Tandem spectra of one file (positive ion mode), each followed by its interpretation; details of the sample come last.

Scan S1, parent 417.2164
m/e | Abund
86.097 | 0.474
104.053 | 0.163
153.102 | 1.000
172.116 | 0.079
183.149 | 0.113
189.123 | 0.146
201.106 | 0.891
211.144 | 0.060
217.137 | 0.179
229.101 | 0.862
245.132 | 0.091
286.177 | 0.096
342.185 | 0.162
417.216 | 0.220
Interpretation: Ion C18H33N4O5S+, likely [M+H]+ of C18H32N4O5S; structure open. Likely class: Polypeptides. Elutes at 1.9 min.
Structure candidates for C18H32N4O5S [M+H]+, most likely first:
- CSCCC(NC(=O)C1CCCN1)C(=O)NC(CC(C)C)C(=O)NCC(=O)O (in silico): 12%
- other: 88%
Peak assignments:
- 86.097: C5H12N+
- 104.053: C4H10NS+
- 153.102: C8H13N2O+
- 172.116: C9H18NS+
- 183.149: C10H19N2O+
- 189.123: C8H17N2O3+
- 201.106: C9H17N2OS+
- 211.144: C11H19N2O2+
- 217.137: C10H21N2OS+
- 245.132: C11H21N2O2S+
- 286.177: C13H24N3O4+
- 342.185: C16H28N3O3S+ loss of C2H5NO2
- 417.216: C18H33N4O5S+ (precursor)

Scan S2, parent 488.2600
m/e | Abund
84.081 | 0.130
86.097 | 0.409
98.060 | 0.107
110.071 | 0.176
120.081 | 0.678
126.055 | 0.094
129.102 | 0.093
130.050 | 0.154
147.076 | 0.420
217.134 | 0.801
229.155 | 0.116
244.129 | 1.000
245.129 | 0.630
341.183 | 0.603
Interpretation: Formula candidates: C22H38N3O9+, score 0.34. By mass alone: 147.076 C5H11N2O3+, 130.050 C5H8NO3+, 126.055 C6H8NO2+, 120.081 C8H10N+, 110.071 C5H8N3+, 86.097 C5H12N+, 84.081 C5H10N+. Commonly read as 120.081 (phenylalanine immonium), 110.071 (histidine immonium), 86.097 (leucine or isoleucine immonium), though other structures fit. Elutes at 1.9 min.

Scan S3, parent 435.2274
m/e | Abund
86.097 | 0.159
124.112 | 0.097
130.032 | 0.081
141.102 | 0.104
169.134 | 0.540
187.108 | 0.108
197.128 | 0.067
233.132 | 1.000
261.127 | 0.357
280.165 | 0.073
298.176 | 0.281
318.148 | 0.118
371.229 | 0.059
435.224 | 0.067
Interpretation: Ion C18H35N4O6S+, likely [M+H]+ of C18H34N4O6S; structure open. Elutes at 1.9 min.
Peak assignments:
- 86.097: C5H12N+
- 124.112: C8H14N+
- 130.032: C5H8NOS+
- 141.102: C7H13N2O+
- 169.134: C9H17N2O+
- 187.108: C8H15N2O3+
- 261.127: C11H21N2O3S+
- 280.165: C14H22N3O3+
- 298.176: C14H24N3O4+
- 318.148: C13H24N3O4S+
- 371.229: C17H31N4O5+ loss of CH4OS
- 435.224: C18H35N4O6S+ (precursor)

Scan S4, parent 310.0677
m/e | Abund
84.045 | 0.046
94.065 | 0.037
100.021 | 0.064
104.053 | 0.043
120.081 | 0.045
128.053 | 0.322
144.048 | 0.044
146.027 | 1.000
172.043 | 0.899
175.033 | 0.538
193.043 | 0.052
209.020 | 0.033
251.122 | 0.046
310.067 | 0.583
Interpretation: Formula candidates: C13H16N3O2S2+, score 0.79. Top candidate: [M+H]+ of C13H15N3O2S2. If C13H16N3O2S2+: assigned ions: 193.043 C9H9N2OS+, 175.033 C9H7N2S+, 172.043 C7H10NO2S+, 146.027 C5H8NO2S+, 144.048 C6H10NOS+, 128.053 C6H10NS+, 120.081 C8H10N+, 104.053 C4H10NS+, 100.021 C4H6NS+, 84.045 C4H6NO+. Elutes at 2.0 min.

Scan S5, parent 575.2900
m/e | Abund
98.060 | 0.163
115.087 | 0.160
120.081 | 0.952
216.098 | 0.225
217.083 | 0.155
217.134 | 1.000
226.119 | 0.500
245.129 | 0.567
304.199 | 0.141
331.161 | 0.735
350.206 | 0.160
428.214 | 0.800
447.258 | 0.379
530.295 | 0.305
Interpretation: By mass alone: 120.081 C8H10N+, 115.087 C5H11N2O+, 98.060 C5H8NO+. Commonly read as 120.081 (phenylalanine immonium), though other structures fit. Elutes at 2.0 min.

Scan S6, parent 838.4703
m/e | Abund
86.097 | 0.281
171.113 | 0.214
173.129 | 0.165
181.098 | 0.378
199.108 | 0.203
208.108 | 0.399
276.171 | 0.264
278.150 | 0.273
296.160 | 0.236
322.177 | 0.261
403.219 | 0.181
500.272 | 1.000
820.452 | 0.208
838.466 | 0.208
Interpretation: By mass alone: 173.129 C8H17N2O2+, 171.113 C8H15N2O2+, 86.097 C5H12N+. Commonly read as 86.097 (leucine or isoleucine immonium), though other structures fit. Elutes at 2.0 min.

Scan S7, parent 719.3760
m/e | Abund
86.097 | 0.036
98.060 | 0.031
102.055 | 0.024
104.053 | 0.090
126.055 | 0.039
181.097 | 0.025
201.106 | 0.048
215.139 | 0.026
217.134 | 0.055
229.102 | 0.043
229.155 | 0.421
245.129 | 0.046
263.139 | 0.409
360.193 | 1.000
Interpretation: Best ion formula, uncertain: C38H51N6O8+. This ion alone may not settle the call. Elutes at 2.1 min.
Peak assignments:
- 217.134: C13H17N2O+
- 229.102: C18H13+
- 229.155: C11H21N2O3+
- 245.129: C14H17N2O2+
- 263.139: C14H19N2O3+
- 360.193: C19H26N3O4+

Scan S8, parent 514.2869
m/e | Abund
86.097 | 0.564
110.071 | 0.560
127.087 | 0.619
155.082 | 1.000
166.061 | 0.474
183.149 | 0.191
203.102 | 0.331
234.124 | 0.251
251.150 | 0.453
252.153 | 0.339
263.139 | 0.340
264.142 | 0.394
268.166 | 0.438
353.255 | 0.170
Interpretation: Ion C23H40N5O8+, likely [M+H]+ of C23H39N5O8; structure open. A better scan would help confirm this. Elutes at 2.1 min.
Peak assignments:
- 86.097: C5H12N+
- 110.071: C5H8N3+
- 127.087: C6H11N2O+
- 155.082: C7H11N2O2+
- 166.061: C7H8N3O2+
- 183.149: C10H19N2O+
- 203.102: C8H15N2O4+
- 234.124: C12H16N3O2+
- 263.139: C14H19N2O3+
- 268.166: C13H22N3O3+

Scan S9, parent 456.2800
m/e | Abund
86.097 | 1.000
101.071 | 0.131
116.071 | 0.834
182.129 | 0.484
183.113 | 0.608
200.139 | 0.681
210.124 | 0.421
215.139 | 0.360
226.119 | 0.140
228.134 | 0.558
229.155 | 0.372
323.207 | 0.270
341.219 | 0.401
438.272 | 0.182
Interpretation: Ion C21H38N5O6+, likely [M+H]+ of C21H37N5O6; structure open. A better scan would help confirm this. Elutes at 2.1 min.
Structure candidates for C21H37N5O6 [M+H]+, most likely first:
- CC(C)CC(NC(=O)C(CCC(N)=O)NC(=O)C1CCCN1C(=O)C(N)C(C)C)C(=O)O (in silico): 12%
- CCC(C)C(NC(=O)C(CCC(N)=O)NC(=O)C1CCCN1C(=O)C(N)C(C)C)C(=O)O (in silico): 4%
- other: 84%
Peak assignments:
- 86.097: C5H12N+
- 101.071: C4H9N2O+
- 116.071: C5H10NO2+
- 182.129: C9H16N3O+
- 183.113: C9H15N2O2+
- 200.139: C9H18N3O2+
- 210.124: C10H16N3O2+
- 215.139: C10H19N2O3+
- 226.119: C10H16N3O3+
- 228.134: C10H18N3O3+
- 229.155: C11H21N2O3+
- 323.207: C16H27N4O3+
- 341.219: C16H29N4O4+
- 438.272: C21H36N5O5+ loss of H2O

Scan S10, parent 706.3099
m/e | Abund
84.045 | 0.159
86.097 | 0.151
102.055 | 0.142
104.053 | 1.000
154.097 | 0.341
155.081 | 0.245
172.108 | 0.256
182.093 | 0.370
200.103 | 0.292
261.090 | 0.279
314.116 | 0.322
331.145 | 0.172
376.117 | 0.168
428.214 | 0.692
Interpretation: Ion C28H48N7O12S+, likely [M+H]+ of C28H47N7O12S; structure open. Elutes at 2.1 min.
Peak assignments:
- 84.045: C4H6NO+
- 86.097: C5H12N+
- 102.055: C4H8NO2+
- 104.053: C4H10NS+
- 154.097: C7H12N3O+
- 155.081: C7H11N2O2+
- 172.108: C7H14N3O2+
- 182.093: C8H12N3O2+
- 200.103: C8H14N3O3+

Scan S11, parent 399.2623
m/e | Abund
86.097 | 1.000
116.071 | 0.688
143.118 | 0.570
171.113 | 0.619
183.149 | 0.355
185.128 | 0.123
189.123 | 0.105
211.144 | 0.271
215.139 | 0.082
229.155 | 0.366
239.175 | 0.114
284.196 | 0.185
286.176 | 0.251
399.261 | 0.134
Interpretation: [M+H]+ of C19H34N4O5; a weak lead is Ile-Gly-Leu-Pro, CCC(C)C(N)C(=O)NCC(=O)NC(CC(C)C)C(=O)N1CCCC1C(=O)O or something close to it. Likely class: Polypeptides. Elutes at 2.2 min.
Peak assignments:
- 86.097: C5H12N+
- 116.071: C5H10NO2+
- 143.118: C7H15N2O+
- 171.113: C8H15N2O2+
- 183.149: C10H19N2O+
- 185.128: C9H17N2O2+
- 189.123: C8H17N2O3+
- 211.144: C11H19N2O2+
- 215.139: C10H19N2O3+
- 229.155: C11H21N2O3+
- 239.175: C13H23N2O2+
- 284.196: C14H26N3O3+
- 286.176: C13H24N3O4+
- 399.261: C19H35N4O5+ (precursor)

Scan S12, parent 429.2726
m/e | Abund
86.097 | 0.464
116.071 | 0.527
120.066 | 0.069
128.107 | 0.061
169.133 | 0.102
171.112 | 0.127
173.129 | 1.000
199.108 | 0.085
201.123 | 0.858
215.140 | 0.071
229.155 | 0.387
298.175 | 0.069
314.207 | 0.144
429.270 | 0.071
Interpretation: Ion C20H37N4O6+, likely [M+H]+ of C20H36N4O6; structure open. Elutes at 2.2 min.
Peak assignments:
- 86.097: C5H12N+
- 116.071: C5H10NO2+
- 120.066: C4H10NO3+
- 128.107: C7H14NO+
- 169.133: C9H17N2O+
- 171.112: C8H15N2O2+
- 173.129: C8H17N2O2+
- 199.108: C9H15N2O3+
- 201.123: C9H17N2O3+
- 215.140: C10H19N2O3+
- 229.155: C11H21N2O3+
- 298.175: C14H24N3O4+
- 314.207: C15H28N3O4+
- 429.270: C20H37N4O6+ (precursor)

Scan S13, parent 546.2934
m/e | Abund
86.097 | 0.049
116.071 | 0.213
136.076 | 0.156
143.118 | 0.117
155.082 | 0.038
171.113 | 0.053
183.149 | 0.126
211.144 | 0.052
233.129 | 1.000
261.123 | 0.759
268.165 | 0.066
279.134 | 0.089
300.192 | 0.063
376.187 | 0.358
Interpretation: [M+H]+ of C27H39N5O7; a weak lead is CC(N)C(=O)NC(C(=O)N1CCCC1C(=O)NC(Cc1ccc(O)cc1)C(=O)N1CCCC1C(=O)O)C(C)C or something close to it. Likely class: Polypeptides. Elutes at 2.2 min.
Structure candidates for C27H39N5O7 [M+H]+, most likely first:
- CC(N)C(=O)NC(C(=O)N1CCCC1C(=O)NC(Cc1ccc(O)cc1)C(=O)N1CCCC1C(=O)O)C(C)C: 62%
- other: 38%
Peak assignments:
- 86.097: C5H12N+
- 116.071: C5H10NO2+
- 136.076: C8H10NO+
- 143.118: C7H15N2O+
- 171.113: C8H15N2O2+
- 183.149: C10H19N2O+
- 211.144: C11H19N2O2+
- 233.129: C13H17N2O2+
- 261.123: C14H17N2O3+
- 268.165: C13H22N3O3+
- 279.134: C14H19N2O4+
- 300.192: C14H26N3O4+
- 376.187: C19H26N3O5+

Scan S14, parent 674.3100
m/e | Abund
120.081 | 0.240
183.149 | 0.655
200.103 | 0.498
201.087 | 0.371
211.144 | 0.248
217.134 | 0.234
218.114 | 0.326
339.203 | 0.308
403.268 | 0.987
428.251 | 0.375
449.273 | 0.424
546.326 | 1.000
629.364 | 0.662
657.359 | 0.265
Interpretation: By mass alone: 120.081 C8H10N+. Commonly read as 120.081 (phenylalanine immonium), though other structures fit. Elutes at 2.2 min.

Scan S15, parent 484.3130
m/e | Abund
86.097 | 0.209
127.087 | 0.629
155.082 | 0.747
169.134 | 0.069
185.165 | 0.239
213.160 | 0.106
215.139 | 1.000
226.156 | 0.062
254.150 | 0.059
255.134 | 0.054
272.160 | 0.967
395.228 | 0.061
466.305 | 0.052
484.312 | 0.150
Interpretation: [M+H]+ of C23H41N5O6; a weak lead is CC(C)CC(NC(=O)C(N)C(C)C)C(=O)NCC(=O)N1CCCC1C(=O)NC(C(=O)O)C(C)C or something close to it. Likely class: Polypeptides. Elutes at 2.2 min.
Structure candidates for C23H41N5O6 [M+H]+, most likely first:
- CC(C)CC(NC(=O)C(N)C(C)C)C(=O)NCC(=O)N1CCCC1C(=O)NC(C(=O)O)C(C)C: 20%
- CCC(C)C(NC(=O)C(N)C(C)C)C(=O)NCC(=O)N1CCCC1C(=O)NC(C(=O)O)C(C)C (in silico): 4%
- CCC(C)C(N)C(=O)NC(C(=O)NCC(=O)N1CCCC1C(=O)NC(C(=O)O)C(C)C)C(C)C (in silico): 3%
- other: 73%
Peak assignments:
- 86.097: C5H12N+
- 127.087: C6H11N2O+
- 155.082: C7H11N2O2+
- 169.134: C9H17N2O+
- 185.165: C10H21N2O+
- 213.160: C11H21N2O2+
- 215.139: C10H19N2O3+
- 226.156: C11H20N3O2+
- 254.150: C12H20N3O3+
- 255.134: C12H19N2O4+
- 272.160: C12H22N3O4+
- 395.228: C19H31N4O5+ loss of C4H11NO
- 466.305: C23H40N5O5+ loss of H2O
- 484.312: C23H42N5O6+ (precursor)

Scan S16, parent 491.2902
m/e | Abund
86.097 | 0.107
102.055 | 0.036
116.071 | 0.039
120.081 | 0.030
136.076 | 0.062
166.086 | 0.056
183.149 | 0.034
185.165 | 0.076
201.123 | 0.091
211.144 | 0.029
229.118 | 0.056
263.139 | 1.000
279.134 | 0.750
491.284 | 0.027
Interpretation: Formula candidates: C30H39N2O4+, score 0.43. By mass alone: 136.076 C8H10NO+, 86.097 C5H12N+. Elutes at 2.3 min.

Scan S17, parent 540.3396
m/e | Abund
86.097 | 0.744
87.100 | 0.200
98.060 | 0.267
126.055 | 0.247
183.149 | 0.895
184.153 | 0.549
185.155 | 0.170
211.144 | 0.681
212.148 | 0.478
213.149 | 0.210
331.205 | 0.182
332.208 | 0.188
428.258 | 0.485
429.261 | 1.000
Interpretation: [M+H]+ of C26H45N5O7; a weak lead is CCC(C)C(N)C(=O)N1CCCC1C(=O)N1CCCC1C(=O)NC(CC(C)C)C(=O)NC(C(=O)O)C(C)O or something close to it. Likely class: Polypeptides. Elutes at 2.3 min.
Peak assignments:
- 86.097: C5H12N+
- 98.060: C5H8NO+
- 126.055: C6H8NO2+
- 183.149: C10H19N2O+
- 211.144: C11H19N2O2+
- 429.261: C21H37N2O7+

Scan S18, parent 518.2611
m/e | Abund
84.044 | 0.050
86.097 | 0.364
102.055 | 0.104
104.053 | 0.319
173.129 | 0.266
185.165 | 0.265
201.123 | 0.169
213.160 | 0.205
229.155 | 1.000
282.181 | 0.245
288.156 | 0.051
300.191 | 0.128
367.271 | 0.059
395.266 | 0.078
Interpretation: Best ion formula, uncertain: C23H37N5NaO7+. A better scan would help confirm this. Elutes at 2.3 min.
Structure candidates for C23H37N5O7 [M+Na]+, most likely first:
- CCC(C)C(NC(=O)C1CCCN1C(=O)CNC(=O)C1CCC(=O)N1)C(=O)NC(C(=O)O)C(C)C (in silico): 10%
- CC(C)CC(NC(=O)C1CCCN1C(=O)CNC(=O)C1CCC(=O)N1)C(=O)NC(C(=O)O)C(C)C (in silico): 5%
- other: 85%
Peak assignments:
- 84.044: C4H6NO+
- 86.097: C5H12N+
- 102.055: C4H8NO2+
- 173.129: C8H17N2O2+
- 185.165: C10H21N2O+
- 201.123: C9H17N2O3+
- 213.160: C11H21N2O2+
- 229.155: C11H21N2O3+
- 282.181: C14H24N3O3+
- 288.156: C12H22N3O5+
- 300.191: C14H26N3O4+
- 395.266: C20H35N4O4+

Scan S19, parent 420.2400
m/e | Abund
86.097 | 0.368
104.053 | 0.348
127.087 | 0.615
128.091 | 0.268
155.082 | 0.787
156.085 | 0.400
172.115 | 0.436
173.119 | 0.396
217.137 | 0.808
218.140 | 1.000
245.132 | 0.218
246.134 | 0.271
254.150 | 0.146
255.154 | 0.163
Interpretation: By mass alone: 155.082 C7H11N2O2+, 127.087 C6H11N2O+, 86.097 C5H12N+. Commonly read as 86.097 (leucine or isoleucine immonium), though other structures fit. Elutes at 2.3 min.

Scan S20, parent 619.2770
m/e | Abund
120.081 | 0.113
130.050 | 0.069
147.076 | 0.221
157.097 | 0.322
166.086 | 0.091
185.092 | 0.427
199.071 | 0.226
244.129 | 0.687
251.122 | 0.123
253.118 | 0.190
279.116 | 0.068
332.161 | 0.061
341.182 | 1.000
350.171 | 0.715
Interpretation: Formula candidates: C25H43N6O10S+, score 0.11. By mass alone: 157.097 C7H13N2O2+, 147.076 C5H11N2O3+, 130.050 C5H8NO3+, 120.081 C8H10N+. Elutes at 2.3 min.

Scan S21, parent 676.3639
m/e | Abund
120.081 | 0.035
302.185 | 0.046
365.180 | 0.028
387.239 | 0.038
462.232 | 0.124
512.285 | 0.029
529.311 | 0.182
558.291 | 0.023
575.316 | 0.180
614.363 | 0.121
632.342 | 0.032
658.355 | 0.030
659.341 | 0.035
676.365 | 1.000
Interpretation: [M+Na]+ of C30H51N7O9; a weak lead is CCC(C)C(NC(=O)C(N)CC(N)=O)C(=O)N1CCCC1C(=O)N1CCCC1C(=O)NC(CC(C)C)C(=O)NC(C(=O)O)C(C)O or something close to it. Likely class: Polypeptides. Elutes at 2.3 min.
Structure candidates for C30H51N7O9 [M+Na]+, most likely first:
- CCC(C)C(NC(=O)C(N)CC(N)=O)C(=O)N1CCCC1C(=O)N1CCCC1C(=O)NC(CC(C)C)C(=O)NC(C(=O)O)C(C)O: 53%
- CC(C)CC(NC(=O)C1CCCN1C(=O)C1CCCN1C(=O)C(CC(C)C)NC(=O)C(N)CC(N)=O)C(=O)NC(C(=O)O)C(C)O: 7%
- other: 40%
Peak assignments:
- 120.081: C8H10N+
- 302.185: C15H25N3NaO2+
- 575.316: C26H44N6NaO7+
- 614.363: C29H49N7NaO6+ loss of CH2O3
- 658.355: C30H49N7NaO8+ loss of H2O
- 659.341: C30H48N6NaO9+ loss of NH3
- 676.365: C30H51N7NaO9+ (precursor)

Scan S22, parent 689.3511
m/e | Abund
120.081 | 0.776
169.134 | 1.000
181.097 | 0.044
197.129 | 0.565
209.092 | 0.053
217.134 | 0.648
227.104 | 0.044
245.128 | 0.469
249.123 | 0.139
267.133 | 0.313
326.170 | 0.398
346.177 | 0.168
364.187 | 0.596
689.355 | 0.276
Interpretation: [M+H]+ of C33H48N6O10; a weak lead is CC(C)C(NC(=O)C1CCCN1)C(=O)NC(CCC(=O)O)C(=O)N1CCCC1C(=O)NC(Cc1ccccc1)C(=O)NC(C(=O)O)C(C)O or something close to it. Elutes at 2.4 min.
Structure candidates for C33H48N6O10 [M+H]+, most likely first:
- CC(C)C(NC(=O)C1CCCN1)C(=O)NC(CCC(=O)O)C(=O)N1CCCC1C(=O)NC(Cc1ccccc1)C(=O)NC(C(=O)O)C(C)O: 33%
- other: 67%
Peak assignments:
- 120.081: C8H10N+
- 169.134: C9H17N2O+
- 181.097: C9H13N2O2+
- 197.129: C10H17N2O2+
- 209.092: C10H13N2O3+
- 217.134: C13H17N2O+
- 227.104: C11H11N6+
- 245.128: C14H17N2O2+
- 249.123: C13H17N2O3+
- 267.133: C13H19N2O4+
- 326.170: C15H24N3O5+
- 346.177: C18H24N3O4+
- 364.187: C18H26N3O5+
- 689.355: C33H49N6O10+ (precursor)

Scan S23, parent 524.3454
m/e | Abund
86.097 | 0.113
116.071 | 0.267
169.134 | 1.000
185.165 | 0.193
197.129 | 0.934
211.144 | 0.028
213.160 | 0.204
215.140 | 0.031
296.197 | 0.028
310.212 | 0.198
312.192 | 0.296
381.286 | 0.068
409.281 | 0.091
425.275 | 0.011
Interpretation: [M+H]+ of C26H45N5O6; a weak lead is CC(C)CC(NC(=O)C(N)C(C)C)C(=O)N1CCCC1C(=O)NC(C(=O)N1CCCC1C(=O)O)C(C)C or something close to it. Likely class: Polypeptides. Elutes at 2.5 min.
Structure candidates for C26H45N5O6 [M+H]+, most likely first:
- CC(C)CC(NC(=O)C(N)C(C)C)C(=O)N1CCCC1C(=O)NC(C(=O)N1CCCC1C(=O)O)C(C)C: 59%
- CCC(C)C(NC(=O)C(N)C(C)C)C(=O)N1CCCC1C(=O)NC(C(=O)N1CCCC1C(=O)O)C(C)C (in silico): 3%
- other: 38%
Peak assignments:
- 86.097: C5H12N+
- 116.071: C5H10NO2+
- 169.134: C9H17N2O+
- 185.165: C10H21N2O+
- 197.129: C10H17N2O2+
- 213.160: C11H21N2O2+
- 310.212: C16H28N3O3+
- 312.192: C15H26N3O4+
- 381.286: C20H37N4O3+
- 409.281: C21H37N4O4+

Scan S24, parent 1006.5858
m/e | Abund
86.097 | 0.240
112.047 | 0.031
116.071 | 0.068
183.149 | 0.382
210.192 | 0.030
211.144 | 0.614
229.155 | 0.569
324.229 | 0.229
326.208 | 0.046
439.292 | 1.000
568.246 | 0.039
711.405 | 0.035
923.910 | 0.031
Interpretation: By mass alone: 116.071 C5H10NO2+, 86.097 C5H12N+. Commonly read as 86.097 (leucine or isoleucine immonium), though other structures fit. Elutes at 2.6 min.

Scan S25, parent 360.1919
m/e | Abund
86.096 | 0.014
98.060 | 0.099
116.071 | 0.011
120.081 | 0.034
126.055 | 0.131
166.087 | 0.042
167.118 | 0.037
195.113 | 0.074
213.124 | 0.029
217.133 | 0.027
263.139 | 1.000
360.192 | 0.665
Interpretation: [M+H]+ of C19H25N3O4; a weak lead is Pro-Pro-Phe, O=C(O)C(Cc1ccccc1)NC(=O)C1CCCN1C(=O)C1CCCN1 or something close to it. Likely class: Polypeptides. Elutes at 2.6 min.
Structure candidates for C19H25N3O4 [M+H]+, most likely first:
- Pro-Pro-Phe, O=C(O)C(Cc1ccccc1)NC(=O)C1CCCN1C(=O)C1CCCN1: 34%
- Pro-Phe-Pro, O=C(NC(Cc1ccccc1)C(=O)N1CCCC1C(=O)O)C1CCCN1: 9%
- other: 57%
Peak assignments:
- 98.060: C5H8NO+
- 126.055: C6H8NO2+
- 166.087: C9H12NO2+
- 195.113: C10H15N2O2+
- 263.139: C14H19N2O3+ loss of C5H7NO
- 360.192: C19H26N3O4+ (precursor)

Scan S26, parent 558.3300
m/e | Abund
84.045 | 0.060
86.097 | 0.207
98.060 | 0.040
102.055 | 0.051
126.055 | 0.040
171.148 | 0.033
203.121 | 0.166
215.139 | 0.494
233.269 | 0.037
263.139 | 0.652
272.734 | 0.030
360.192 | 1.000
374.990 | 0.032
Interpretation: [M+H]+ of C29H43N5O6; probably CC(C)C(N)C(=O)NC(C(=O)N1CCCC1C(=O)N1CCCC1C(=O)NC(Cc1ccccc1)C(=O)O)C(C)C or a near isomer. Likely class: Polypeptides. A better scan would help confirm this. Elutes at 2.8 min.
Structure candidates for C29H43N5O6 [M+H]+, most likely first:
- CC(C)C(N)C(=O)NC(C(=O)N1CCCC1C(=O)N1CCCC1C(=O)NC(Cc1ccccc1)C(=O)O)C(C)C: 73%
- other: 27%
Peak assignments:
- 84.045: C4H6NO+
- 86.097: C5H12N+
- 98.060: C5H8NO+
- 102.055: C4H8NO2+
- 126.055: C6H8NO2+
- 215.139: C10H19N2O3+
- 263.139: C14H19N2O3+
- 360.192: C19H26N3O4+

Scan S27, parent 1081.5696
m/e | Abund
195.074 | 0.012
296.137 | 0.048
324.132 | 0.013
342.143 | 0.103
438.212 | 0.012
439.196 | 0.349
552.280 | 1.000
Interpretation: Best ion formula, uncertain: C54H78N10NaO12+. Some main peaks are unassigned, so the spectrum may be mixed. Elutes at 2.8 min.

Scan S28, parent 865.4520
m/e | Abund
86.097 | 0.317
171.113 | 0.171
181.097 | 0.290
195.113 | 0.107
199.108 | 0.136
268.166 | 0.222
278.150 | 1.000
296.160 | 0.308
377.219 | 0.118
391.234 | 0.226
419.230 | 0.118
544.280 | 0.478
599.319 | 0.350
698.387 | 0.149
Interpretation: By mass alone: 171.113 C8H15N2O2+, 86.097 C5H12N+. Commonly read as 86.097 (leucine or isoleucine immonium), though other structures fit. Elutes at 2.8 min.

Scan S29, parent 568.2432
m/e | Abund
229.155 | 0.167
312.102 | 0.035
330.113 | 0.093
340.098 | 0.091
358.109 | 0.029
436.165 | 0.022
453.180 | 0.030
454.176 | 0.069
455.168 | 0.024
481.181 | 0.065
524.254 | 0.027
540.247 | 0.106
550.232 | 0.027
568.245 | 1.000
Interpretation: Formula candidates: C33H34N3O6+, score 0.09; C31H33F3N3O4+, score 0.08. Neutral losses: H2O to 550.232, CO to 540.247, CO2 to 524.254. Elutes at 2.9 min.

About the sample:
Organisms in the study include: Pseudomonas, Bacillus
Mass spectrometer: Q Exactive
Study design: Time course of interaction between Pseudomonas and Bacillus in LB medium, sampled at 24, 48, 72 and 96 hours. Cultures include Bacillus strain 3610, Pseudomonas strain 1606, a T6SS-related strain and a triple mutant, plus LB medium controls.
Time: 72 hours
Study: Pseud Bac timecourse
